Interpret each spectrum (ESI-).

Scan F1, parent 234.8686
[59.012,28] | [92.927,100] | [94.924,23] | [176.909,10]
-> Likely inorganic or metal-containing ion. Estimated probability 0.80. Retention time: 0.4 min. Collision energy 32.5.

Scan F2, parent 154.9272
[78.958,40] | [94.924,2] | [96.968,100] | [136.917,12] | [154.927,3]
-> Likely inorganic or metal-containing ion. Estimated probability 0.80. Retention time: 0.4 min. Collision energy 32.5.

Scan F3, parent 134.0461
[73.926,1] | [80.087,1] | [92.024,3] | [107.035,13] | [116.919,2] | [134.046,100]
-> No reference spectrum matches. Formula candidates: C4H8NO4- (score 0.49, explains 42%). Precursor loses HCN to 107.035. Retention time: 0.4 min. Collision energy 32.5.

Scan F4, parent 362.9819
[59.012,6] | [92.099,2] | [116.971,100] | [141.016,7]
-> Reads as salt cluster ion (C8H12O8ClNa4-). Estimated probability 0.97. Retention time: 0.4 min. Collision energy 32.5.

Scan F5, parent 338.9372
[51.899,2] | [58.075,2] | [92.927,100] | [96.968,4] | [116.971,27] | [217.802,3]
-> Likely inorganic or metal-containing ion. Estimated probability 0.80. Retention time: 0.4 min. Collision energy 32.5.

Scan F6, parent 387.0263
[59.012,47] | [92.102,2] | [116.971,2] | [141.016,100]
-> Reads as salt cluster ion (C10H15O10Na4-). Estimated probability 0.85. Retention time: 0.4 min. Collision energy 32.5.

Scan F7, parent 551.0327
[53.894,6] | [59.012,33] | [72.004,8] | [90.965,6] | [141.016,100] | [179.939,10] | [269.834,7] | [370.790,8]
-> Reads as salt cluster ion (C14H21O14Na6-). Estimated probability 0.94. Retention time: 0.4 min. Collision energy 32.5.

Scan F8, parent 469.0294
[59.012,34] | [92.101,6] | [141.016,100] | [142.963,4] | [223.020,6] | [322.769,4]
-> Reads as salt cluster ion (C12H18O12Na5-). Estimated probability 0.92. Retention time: 0.4 min. Collision energy 32.5.

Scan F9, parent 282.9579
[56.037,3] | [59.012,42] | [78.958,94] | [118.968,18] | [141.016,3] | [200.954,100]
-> Likely inorganic or metal-containing ion. Estimated probability 0.80. Retention time: 0.4 min. Collision energy 32.5.

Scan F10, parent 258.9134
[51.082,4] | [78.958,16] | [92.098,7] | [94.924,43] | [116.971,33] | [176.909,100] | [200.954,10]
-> Likely inorganic or metal-containing ion. Estimated probability 0.80. Retention time: 0.4 min. Collision energy 32.5.

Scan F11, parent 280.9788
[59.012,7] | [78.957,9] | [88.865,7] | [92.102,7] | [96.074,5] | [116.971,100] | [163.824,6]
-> Likely inorganic or metal-containing ion. Estimated probability 0.80. Retention time: 0.4 min. Collision energy 32.5.

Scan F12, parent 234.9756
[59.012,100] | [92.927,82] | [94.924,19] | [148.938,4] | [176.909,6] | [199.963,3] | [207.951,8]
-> Likely inorganic or metal-containing ion. Estimated probability 0.80. The spectrum may be mixed. Retention time: 0.4 min. Collision energy 32.5.

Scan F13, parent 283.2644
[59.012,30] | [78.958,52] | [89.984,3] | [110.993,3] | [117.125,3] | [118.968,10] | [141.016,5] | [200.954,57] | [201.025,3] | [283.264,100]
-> C18H35O2-; most likely C18H36O2 as [M-H]-. No structure assigned. Retention time: 0.5 min. Collision energy 32.5.

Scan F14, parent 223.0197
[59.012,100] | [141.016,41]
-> Reads as salt cluster ion (C6H9O6Na2-). Estimated probability 0.97. Retention time: 0.5 min. Collision energy 32.5.

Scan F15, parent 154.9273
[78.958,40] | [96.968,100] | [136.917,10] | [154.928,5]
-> Likely inorganic or metal-containing ion. Estimated probability 0.80. Retention time: 0.5 min. Collision energy 32.5.

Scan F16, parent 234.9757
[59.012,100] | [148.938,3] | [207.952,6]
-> Likely inorganic or metal-containing ion. A better scan would help confirm this. Estimated probability 0.78. Retention time: 0.6 min. Collision energy 32.5.

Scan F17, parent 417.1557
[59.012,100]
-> Composition C22H25O8-; not identified further. A better scan would help confirm this. Retention time: 0.7 min. Collision energy 32.5.

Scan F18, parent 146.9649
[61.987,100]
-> Likely inorganic or metal-containing ion. Estimated probability 0.65. Retention time: 0.8 min. Collision energy 32.5.

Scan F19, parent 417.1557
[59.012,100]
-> Ion formula probably C22H25O8-. A better scan would help confirm this. Retention time: 1.0 min. Collision energy 32.5.

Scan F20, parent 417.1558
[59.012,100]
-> Composition C22H25O8-; not identified further. A better scan would help confirm this. Retention time: 1.1 min. Collision energy 32.5.

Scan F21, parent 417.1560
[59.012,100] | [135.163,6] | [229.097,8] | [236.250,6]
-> Composition C22H25O8-; not identified further. A better scan would help confirm this. Retention time: 1.4 min. Collision energy 32.5.

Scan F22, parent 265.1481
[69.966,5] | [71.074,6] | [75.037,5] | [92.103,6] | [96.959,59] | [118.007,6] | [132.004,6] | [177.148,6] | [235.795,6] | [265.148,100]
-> C12H25O4S-; most likely C12H26O4S as [M-H]-. No structure assigned. Retention time: 1.8 min. Collision energy 32.5.

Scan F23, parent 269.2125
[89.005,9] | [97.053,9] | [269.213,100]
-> Composition C16H29O3-; not identified further. A better scan would help confirm this. Retention time: 1.8 min. Collision energy 32.5.

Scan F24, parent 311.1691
[51.067,3] | [172.128,3] | [179.848,3] | [183.012,10] [C8H7O3S-] | [222.036,4] | [311.169,100] [precursor]
-> Likely C11-LAS, CCCCCCC(CCCC)c1ccc(S(=O)(=O)O)cc1 or a close isomer (C17H28O3S, [M-H]-). Estimated probability 0.74. Retention time: 1.9 min. Collision energy 32.5.
Chance of each structure for C17H28O3S [M-H]-: C11-LAS, CCCCCCC(CCCC)c1ccc(S(=O)(=O)O)cc1: 0.35; 4-undecan-3-ylbenzenesulfonic acid, CCCCCCCCC(CC)c1ccc(S(=O)(=O)O)cc1: 0.11; 4-undecylbenzenesulfonic acid, CCCCCCCCCCCc1ccc(S(=O)(=O)O)cc1: 0.03; not listed: 0.51

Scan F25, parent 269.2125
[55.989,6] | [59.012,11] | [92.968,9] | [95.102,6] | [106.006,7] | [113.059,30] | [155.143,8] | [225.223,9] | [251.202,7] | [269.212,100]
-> Composition C16H29O3-; not identified further. Retention time: 2.0 min. Collision energy 32.5.

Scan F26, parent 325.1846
[90.941,3] | [142.844,3] | [183.012,9] [C8H7O3S-] | [224.032,3] | [325.184,100] [precursor]
-> C18H29O3S-; most likely C18H30O3S as [M-H]-. No structure assigned. Estimated probability 0.77. Retention time: 2.1 min. Collision energy 32.5.
Chance of each structure for C18H30O3S [M-H]-: 2-dodecylbenzenesulfonic acid, CCCCCCCCCCCCc1ccccc1S(=O)(=O)O: 0.29; 4-dodecan-3-ylbenzenesulfonic acid, CCCCCCCCCC(CC)c1ccc(S(=O)(=O)O)cc1: 0.07; Dodecylbenzenesulfonic acid, CCCCCCCCCCCCc1ccc(S(=O)(=O)O)cc1: 0.05; not listed: 0.59

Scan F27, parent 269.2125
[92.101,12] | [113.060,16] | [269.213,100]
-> Ion formula probably C16H29O3-. A better scan would help confirm this. Retention time: 2.2 min. Collision energy 32.5.

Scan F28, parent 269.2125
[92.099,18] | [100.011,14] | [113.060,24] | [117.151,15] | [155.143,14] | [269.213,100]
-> Ion formula probably C16H29O3-. A better scan would help confirm this. Retention time: 2.3 min. Collision energy 32.5.

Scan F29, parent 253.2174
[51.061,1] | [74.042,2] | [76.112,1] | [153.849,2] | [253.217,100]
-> Composition C16H29O2-; not identified further. Retention time: 2.4 min. Collision energy 32.5.

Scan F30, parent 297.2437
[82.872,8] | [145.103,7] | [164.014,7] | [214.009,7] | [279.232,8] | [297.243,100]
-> C18H33O3-; most likely C18H34O3 as [M-H]-. No structure assigned. Retention time: 2.4 min. Collision energy 32.5.

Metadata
Organism: Homo sapiens
Acquired on: Thermo Q Exactive Orbitrap
Sample: material: melanoma cells; method: negative ion mode, C18 reversed phase; strain: A375; extract: methanol; chromatography: Reversed phase; Phenomenex Kinetex C18 (30 x 2.1mm,1.7 um)
Dataset: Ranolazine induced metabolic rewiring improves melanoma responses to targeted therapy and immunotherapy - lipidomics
